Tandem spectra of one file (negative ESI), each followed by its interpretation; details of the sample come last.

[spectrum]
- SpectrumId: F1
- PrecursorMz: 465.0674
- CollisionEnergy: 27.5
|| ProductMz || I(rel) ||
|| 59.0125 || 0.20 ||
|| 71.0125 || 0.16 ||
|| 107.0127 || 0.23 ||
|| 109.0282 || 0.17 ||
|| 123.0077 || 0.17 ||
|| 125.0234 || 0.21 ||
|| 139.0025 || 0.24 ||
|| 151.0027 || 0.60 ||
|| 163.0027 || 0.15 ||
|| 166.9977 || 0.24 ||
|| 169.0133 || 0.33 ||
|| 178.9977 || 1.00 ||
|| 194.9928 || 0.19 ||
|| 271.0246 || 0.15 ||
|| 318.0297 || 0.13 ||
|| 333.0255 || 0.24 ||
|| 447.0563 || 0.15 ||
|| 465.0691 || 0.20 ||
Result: Neutral losses: H2O to 447.0563, C5H8O4 to 333.0255.

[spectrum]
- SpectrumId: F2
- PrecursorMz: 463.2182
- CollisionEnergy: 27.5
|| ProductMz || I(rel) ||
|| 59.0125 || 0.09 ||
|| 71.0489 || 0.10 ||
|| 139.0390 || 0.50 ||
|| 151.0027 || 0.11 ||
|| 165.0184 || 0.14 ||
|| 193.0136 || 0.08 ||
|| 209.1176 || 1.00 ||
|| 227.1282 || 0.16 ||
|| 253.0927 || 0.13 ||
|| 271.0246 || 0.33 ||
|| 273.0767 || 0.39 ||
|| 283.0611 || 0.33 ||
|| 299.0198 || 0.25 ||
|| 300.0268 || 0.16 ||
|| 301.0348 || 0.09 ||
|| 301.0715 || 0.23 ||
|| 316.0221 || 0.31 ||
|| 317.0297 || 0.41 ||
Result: The ion is C21H35O11-.

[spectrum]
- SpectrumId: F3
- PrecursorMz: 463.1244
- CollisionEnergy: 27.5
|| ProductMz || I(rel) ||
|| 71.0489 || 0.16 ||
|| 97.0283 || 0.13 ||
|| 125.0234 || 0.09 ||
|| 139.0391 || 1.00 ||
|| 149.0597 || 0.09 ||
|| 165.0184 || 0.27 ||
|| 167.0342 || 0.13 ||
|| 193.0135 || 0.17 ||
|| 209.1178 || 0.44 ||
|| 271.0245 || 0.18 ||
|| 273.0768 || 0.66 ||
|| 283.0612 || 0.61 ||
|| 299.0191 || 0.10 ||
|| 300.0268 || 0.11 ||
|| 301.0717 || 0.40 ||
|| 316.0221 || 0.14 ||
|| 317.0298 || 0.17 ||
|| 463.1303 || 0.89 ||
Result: Neutral losses: C6H10O5 to 301.0717, C6H12O6 to 283.0612.

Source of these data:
Study organism: Cheniella glauca
Mass spectrometer: Q Exactive
Project: Reference metabolome of Cheniella glauca, several tissues, redundant spectra removed
